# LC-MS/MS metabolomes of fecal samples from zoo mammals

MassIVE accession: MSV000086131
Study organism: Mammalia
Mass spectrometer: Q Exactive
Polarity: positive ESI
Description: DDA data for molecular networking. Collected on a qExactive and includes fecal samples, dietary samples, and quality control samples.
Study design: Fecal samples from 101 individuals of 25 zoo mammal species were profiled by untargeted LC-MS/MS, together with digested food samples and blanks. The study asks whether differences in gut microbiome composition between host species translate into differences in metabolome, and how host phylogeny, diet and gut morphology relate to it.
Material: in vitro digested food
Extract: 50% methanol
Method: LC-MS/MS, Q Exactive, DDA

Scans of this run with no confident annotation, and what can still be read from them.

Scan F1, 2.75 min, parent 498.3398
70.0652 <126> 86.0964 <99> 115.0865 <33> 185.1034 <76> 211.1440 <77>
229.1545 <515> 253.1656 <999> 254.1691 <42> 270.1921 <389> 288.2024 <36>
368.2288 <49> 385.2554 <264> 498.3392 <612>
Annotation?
Best ion formula, uncertain: C23H44N7O5+. (p = 0.55).
Annotated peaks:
  498.3392: C23H44N7O5+ (precursor)
  385.2554: C17H33N6O4+
  368.2288: C17H30N5O4+
  270.1921: C12H24N5O2+
  253.1656: C12H21N4O2+
  229.1545: C11H21N2O3+
  211.1440: C11H19N2O2+
  185.1034: C7H13N4O2+
  86.0964: C5H12N+
  70.0652: C4H8N+

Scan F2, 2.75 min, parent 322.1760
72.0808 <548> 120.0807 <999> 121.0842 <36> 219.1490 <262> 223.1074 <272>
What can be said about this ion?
Likely Val-Phe-Gly, CC(C)C(N)C(=O)NC(Cc1ccccc1)C(=O)NCC(=O)O or a close isomer (C16H23N3O4, [M+H]+). Likely class: Polypeptides. (p = 0.73).
Chance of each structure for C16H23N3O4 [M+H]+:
  Val-Phe-Gly, CC(C)C(N)C(=O)NC(Cc1ccccc1)C(=O)NCC(=O)O, p=73%
  not listed, p=27%
Annotated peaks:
  223.1074: C11H15N2O3+
  219.1490: C13H19N2O+
  120.0807: C8H10N+
  72.0808: C4H10N+

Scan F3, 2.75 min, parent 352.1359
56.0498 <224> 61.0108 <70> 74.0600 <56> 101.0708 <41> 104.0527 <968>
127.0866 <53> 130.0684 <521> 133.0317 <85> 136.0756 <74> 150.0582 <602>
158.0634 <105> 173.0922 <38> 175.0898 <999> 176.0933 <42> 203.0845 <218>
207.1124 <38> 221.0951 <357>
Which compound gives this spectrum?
Tentatively Met-Ala-Met, CSCCC(N)C(=O)NC(C)C(=O)NC(CCSC)C(=O)O or a related isomer (C13H25N3O4S2, [M+H]+). (p = 0.50).
Chance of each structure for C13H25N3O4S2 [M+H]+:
  Met-Ala-Met, CSCCC(N)C(=O)NC(C)C(=O)NC(CCSC)C(=O)O, p=40%
  not listed, p=60%
Annotated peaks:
  221.0951: C8H17N2O3S+
  203.0845: C8H15N2O2S+
  175.0898: C7H15N2OS+
  158.0634: C7H12NOS+
  150.0582: C5H12NO2S+
  136.0756: C8H10NO+
  133.0317: C5H9O2S+
  130.0684: C6H12NS+
  127.0866: C6H11N2O+
  104.0527: C4H10NS+
  101.0708: C4H9N2O+
  74.0600: C3H8NO+
  61.0108: C2H5S+
  56.0498: C3H6N+

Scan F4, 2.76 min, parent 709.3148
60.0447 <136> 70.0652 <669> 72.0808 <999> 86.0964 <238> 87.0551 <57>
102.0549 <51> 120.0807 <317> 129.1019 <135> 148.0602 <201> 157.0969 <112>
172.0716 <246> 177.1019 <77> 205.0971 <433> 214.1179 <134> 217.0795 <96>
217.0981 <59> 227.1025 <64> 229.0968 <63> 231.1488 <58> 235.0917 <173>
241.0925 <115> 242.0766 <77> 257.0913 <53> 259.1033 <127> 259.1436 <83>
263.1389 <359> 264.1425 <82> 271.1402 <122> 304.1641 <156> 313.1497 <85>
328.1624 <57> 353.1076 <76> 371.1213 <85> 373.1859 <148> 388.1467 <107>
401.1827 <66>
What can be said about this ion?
Fragments with one fitting formula: 172.0716 C6H10N3O3+, 157.0969 C7H13N2O2+, 148.0602 C5H10NO4+, 129.1019 C6H13N2O+, 120.0807 C8H10N+, 102.0549 C4H8NO2+, 87.0551 C3H7N2O+, 86.0964 C5H12N+, 72.0808 C4H10N+, 70.0652 C4H8N+, 60.0447 C2H6NO+. No confident formula. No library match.

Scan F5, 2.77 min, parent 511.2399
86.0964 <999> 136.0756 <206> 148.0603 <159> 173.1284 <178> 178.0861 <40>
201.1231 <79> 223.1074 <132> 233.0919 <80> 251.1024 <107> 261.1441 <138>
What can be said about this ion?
Fragments with one fitting formula: 173.1284 C8H17N2O2+, 148.0603 C5H10NO4+, 136.0756 C8H10NO+, 86.0964 C5H12N+. Formula candidates: C23H35N4O9+ (97% of fragment height). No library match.

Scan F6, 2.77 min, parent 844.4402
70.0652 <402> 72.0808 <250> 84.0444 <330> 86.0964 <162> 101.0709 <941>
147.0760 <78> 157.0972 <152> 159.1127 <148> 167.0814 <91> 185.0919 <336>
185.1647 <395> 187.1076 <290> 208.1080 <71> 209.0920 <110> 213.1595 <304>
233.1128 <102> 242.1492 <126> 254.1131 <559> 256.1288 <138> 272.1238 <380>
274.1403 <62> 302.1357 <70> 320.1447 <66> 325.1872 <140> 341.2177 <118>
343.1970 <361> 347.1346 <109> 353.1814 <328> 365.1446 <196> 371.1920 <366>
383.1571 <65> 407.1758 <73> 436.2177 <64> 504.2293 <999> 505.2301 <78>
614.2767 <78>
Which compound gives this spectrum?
Fragments with one fitting formula: 167.0814 C8H11N2O2+, 159.1127 C7H15N2O2+, 157.0972 C7H13N2O2+, 147.0760 C5H11N2O3+, 101.0709 C4H9N2O+, 86.0964 C5H12N+, 84.0444 C4H6NO+, 72.0808 C4H10N+, 70.0652 C4H8N+. No confident formula. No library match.

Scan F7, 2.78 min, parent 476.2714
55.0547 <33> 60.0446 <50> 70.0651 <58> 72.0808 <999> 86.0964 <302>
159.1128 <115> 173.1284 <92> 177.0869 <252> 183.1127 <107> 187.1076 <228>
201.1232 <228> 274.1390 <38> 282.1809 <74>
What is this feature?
Ion C20H38N5O8+, likely [M+H]+ of C20H37N5O8; structure open. (p = 0.77).
Annotated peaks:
  282.1809: C14H24N3O3+
  201.1232: C9H17N2O3+
  187.1076: C8H15N2O3+
  183.1127: C9H15N2O2+
  177.0869: C6H13N2O4+
  173.1284: C8H17N2O2+
  159.1128: C7H15N2O2+
  86.0964: C5H12N+
  72.0808: C4H10N+
  70.0651: C4H8N+
  60.0446: C2H6NO+

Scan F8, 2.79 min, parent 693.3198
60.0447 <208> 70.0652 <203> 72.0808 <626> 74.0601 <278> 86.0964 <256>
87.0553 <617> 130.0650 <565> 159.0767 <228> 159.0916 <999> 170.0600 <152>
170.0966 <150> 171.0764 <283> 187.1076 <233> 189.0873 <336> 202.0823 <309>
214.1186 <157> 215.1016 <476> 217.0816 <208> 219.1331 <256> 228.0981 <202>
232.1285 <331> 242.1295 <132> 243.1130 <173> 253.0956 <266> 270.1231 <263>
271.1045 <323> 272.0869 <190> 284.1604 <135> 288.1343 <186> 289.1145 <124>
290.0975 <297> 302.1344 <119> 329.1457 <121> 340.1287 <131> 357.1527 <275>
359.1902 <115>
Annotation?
Fragments with one fitting formula: 171.0764 C7H11N2O3+, 170.0966 C12H12N+, 159.0916 C10H11N2+, 159.0767 C6H11N2O3+, 130.0650 C9H8N+, 87.0553 C3H7N2O+, 86.0964 C5H12N+, 74.0601 C3H8NO+, 72.0808 C4H10N+, 70.0652 C4H8N+, 60.0447 C2H6NO+. No confident formula. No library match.

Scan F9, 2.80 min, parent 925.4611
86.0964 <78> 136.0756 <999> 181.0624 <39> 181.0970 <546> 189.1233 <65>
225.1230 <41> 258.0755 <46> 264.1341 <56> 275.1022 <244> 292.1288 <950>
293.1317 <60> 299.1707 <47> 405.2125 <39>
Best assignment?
Fragments with one fitting formula: 136.0756 C8H10NO+, 86.0964 C5H12N+. No confident formula. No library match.

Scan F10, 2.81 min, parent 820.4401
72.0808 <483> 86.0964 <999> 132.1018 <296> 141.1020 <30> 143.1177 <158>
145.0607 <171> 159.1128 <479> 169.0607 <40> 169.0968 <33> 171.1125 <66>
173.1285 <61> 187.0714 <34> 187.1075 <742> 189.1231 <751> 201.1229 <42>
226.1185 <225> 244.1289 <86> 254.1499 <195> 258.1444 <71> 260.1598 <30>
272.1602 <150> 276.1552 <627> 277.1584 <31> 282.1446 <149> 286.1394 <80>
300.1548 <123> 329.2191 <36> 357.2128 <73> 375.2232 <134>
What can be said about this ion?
Fragments with one fitting formula: 173.1285 C8H17N2O2+, 171.1125 C8H15N2O2+, 159.1128 C7H15N2O2+, 145.0607 C5H9N2O3+, 143.1177 C7H15N2O+, 132.1018 C6H14NO2+, 86.0964 C5H12N+, 72.0808 C4H10N+. No confident formula. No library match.

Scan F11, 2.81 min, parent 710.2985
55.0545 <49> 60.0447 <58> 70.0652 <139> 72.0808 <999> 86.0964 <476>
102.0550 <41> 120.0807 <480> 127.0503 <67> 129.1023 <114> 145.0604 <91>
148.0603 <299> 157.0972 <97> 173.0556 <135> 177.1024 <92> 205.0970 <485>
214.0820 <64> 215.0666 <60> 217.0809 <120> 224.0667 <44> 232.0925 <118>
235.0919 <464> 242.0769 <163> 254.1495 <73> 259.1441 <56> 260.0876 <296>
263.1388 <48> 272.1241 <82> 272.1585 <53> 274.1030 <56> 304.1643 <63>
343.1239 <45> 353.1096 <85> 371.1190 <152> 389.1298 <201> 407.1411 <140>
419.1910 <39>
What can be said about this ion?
Fragments with one fitting formula: 173.0556 C6H9N2O4+, 157.0972 C7H13N2O2+, 148.0603 C5H10NO4+, 145.0604 C5H9N2O3+, 129.1023 C6H13N2O+, 127.0503 C5H7N2O2+, 120.0807 C8H10N+, 86.0964 C5H12N+, 72.0808 C4H10N+, 70.0652 C4H8N+, 60.0447 C2H6NO+. Formula candidates: C29H48N3O17+ (96% of fragment height). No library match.

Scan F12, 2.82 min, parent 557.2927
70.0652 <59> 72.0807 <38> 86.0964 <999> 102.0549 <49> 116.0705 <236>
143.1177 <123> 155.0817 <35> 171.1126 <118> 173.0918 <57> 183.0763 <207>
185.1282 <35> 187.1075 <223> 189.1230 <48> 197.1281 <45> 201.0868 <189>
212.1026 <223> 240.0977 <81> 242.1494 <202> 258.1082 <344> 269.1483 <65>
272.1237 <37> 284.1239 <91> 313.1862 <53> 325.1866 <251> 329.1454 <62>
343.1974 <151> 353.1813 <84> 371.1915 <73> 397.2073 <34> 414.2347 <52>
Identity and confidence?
Best ion formula, uncertain: C24H41N6O9+. (p = 0.53).
Annotated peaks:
  414.2347: C18H32N5O6+
  371.1915: C16H27N4O6+
  343.1974: C15H27N4O5+
  329.1454: C13H21N4O6+
  284.1239: C12H18N3O5+
  258.1082: C10H16N3O5+
  242.1494: C11H20N3O3+
  240.0977: C10H14N3O4+
  212.1026: C9H14N3O3+
  201.0868: C8H13N2O4+
  197.1281: C10H17N2O2+
  189.1230: C8H17N2O3+
  187.1075: C8H15N2O3+
  183.0763: C8H11N2O3+
  173.0918: C7H13N2O3+
  171.1126: C8H15N2O2+
  143.1177: C7H15N2O+
  116.0705: C5H10NO2+
  102.0549: C4H8NO2+
  86.0964: C5H12N+
  70.0652: C4H8N+

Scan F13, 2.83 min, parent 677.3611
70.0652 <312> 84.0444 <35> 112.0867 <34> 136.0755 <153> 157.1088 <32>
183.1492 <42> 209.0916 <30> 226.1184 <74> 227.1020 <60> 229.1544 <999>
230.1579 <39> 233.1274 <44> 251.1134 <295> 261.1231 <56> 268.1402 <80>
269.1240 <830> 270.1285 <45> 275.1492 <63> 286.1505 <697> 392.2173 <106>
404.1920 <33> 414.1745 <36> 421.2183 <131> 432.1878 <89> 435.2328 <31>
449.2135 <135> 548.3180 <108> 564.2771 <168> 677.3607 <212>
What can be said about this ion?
Ion C31H49N8O9+, likely [M+H]+ of C31H48N8O9; structure open. (p = 0.77).
Chance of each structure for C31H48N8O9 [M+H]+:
  CCC(C)C(NC(=O)C1CCCN1C(=O)C(Cc1ccc(O)cc1)NC(=O)C(CCCN=C(N)N)NC(=O)C(N)CCC(=O)O)C(=O)O, p=22%
  CC(C)CC(NC(=O)C(Cc1ccc(O)cc1)NC(=O)C(CCCNC(=N)N)NC(=O)C(N)CCC(=O)O)C(=O)N1CCCC1C(=O)O (in silico), p=4%
  not listed, p=74%
Annotated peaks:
  677.3607: C31H49N8O9+ (precursor)
  564.2771: C25H38N7O8+
  548.3180: C26H42N7O6+
  449.2135: C20H29N6O6+
  432.1878: C20H26N5O6+
  392.2173: C20H30N3O5+
  275.1492: C13H23O6+
  268.1402: C11H18N5O3+
  261.1231: C14H17N2O3+
  229.1544: C11H21N2O3+
  227.1020: C10H15N2O4+
  226.1184: C10H16N3O3+
  183.1492: C10H19N2O+
  136.0755: C8H10NO+
  70.0652: C4H8N+

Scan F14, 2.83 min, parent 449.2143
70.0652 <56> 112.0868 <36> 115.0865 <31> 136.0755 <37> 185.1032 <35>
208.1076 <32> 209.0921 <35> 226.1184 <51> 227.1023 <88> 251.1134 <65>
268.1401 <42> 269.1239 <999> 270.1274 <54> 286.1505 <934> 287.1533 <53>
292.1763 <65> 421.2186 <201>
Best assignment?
Best ion formula, uncertain: C20H29N6O6+. (p = 0.71).
Annotated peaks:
  421.2186: C19H29N6O5+
  286.1505: C11H20N5O4+
  269.1239: C11H17N4O4+
  268.1401: C11H18N5O3+
  251.1134: C11H15N4O3+
  227.1023: C10H15N2O4+
  226.1184: C10H16N3O3+
  70.0652: C4H8N+

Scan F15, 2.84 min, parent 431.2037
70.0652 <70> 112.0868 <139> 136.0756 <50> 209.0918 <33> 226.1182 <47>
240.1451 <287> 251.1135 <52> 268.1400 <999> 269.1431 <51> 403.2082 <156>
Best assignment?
Best ion formula, uncertain: C20H27N6O5+. This ion alone may not settle the call. (p = 0.69).
Annotated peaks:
  403.2082: C19H27N6O4+
  268.1400: C11H18N5O3+
  251.1135: C11H15N4O3+
  240.1451: C10H18N5O2+
  226.1182: C10H16N3O3+
  136.0756: C8H10NO+
  112.0868: C5H10N3+
  70.0652: C4H8N+
